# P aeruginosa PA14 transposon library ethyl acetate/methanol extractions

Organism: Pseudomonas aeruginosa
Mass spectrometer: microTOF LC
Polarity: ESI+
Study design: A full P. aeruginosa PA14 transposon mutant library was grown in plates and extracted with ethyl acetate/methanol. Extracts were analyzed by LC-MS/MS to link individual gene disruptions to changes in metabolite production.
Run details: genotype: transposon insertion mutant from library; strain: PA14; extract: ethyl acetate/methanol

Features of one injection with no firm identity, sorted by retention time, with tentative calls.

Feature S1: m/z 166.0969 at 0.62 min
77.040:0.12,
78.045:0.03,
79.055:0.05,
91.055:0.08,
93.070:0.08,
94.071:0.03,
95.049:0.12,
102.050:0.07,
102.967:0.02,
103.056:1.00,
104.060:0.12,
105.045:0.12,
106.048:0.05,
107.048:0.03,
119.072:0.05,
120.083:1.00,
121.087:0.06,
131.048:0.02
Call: C8H12N3O+; most likely C8H11N3O as [M+H]+. No structure assigned. Much of the strong signal is not assigned to this ion.

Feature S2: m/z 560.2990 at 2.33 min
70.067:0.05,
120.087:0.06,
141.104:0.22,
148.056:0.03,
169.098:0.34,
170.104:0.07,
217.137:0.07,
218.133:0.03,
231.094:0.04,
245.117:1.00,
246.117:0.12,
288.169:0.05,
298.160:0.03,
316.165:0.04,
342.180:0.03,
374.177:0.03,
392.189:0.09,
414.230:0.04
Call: C24H42N5O10+; most likely C24H41N5O10 as [M+H]+. No structure assigned. A better scan would help confirm this.
Assigned peaks: 392.189 C17H30NO9+; 316.165 C12H22N5O5+; 246.117 C8H16N5O4+; 245.117 C15H17O3+; 169.098 C8H13N2O2+; 70.067 C4H8N+
Possible structures for C24H41N5O10 [M+H]+ (probability): CCC(C)C(NC(=O)C(CCC(=O)O)NC(=O)C(N)C(C)O)C(=O)N1CCCC1C(=O)NC(C(=O)O)C(C)O (in silico) 10%; CC(C)CC(NC(=O)C(CCC(=O)O)NC(=O)C(N)C(C)O)C(=O)N1CCCC1C(=O)NC(C(=O)O)C(C)O (in silico) 6%; not listed 84%

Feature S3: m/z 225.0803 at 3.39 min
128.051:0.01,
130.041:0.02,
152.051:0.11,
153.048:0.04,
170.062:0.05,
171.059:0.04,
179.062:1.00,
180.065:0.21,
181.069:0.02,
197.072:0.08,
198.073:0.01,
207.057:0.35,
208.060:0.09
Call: Best ion formula, uncertain: C12H9N4O+. Much of the strong signal is not assigned to this ion.

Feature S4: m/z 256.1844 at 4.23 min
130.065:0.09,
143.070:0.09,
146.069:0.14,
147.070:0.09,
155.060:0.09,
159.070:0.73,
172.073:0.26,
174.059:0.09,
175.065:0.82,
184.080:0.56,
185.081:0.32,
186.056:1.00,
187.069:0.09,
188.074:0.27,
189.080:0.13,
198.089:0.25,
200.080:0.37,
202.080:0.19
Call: Probably not a sample metabolite as such: calcium adduct ion, CaC12H28N2O+. A better scan would help confirm this.

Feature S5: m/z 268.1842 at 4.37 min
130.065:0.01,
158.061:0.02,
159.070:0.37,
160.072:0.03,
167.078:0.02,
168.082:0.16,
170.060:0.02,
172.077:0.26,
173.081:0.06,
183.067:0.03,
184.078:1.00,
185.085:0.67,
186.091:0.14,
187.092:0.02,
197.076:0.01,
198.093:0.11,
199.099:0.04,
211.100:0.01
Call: Probably not a sample metabolite as such: calcium adduct ion, CaC13H28N2O+.

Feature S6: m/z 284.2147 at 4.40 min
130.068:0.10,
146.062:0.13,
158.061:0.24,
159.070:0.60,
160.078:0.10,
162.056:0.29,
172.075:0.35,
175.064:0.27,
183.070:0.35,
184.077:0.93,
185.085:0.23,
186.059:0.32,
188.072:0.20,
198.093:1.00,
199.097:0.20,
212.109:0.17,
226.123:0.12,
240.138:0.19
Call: Probably not a sample metabolite as such: calcium adduct ion, CaC14H32N2O+.

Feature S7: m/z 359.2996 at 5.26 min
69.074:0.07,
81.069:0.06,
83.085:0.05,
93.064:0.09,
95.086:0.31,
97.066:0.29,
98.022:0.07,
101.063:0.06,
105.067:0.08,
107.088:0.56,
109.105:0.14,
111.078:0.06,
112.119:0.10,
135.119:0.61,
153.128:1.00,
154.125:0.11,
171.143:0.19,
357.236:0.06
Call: Best ion formula, uncertain: C24H39O2+. Much of the strong signal is not assigned to this ion.
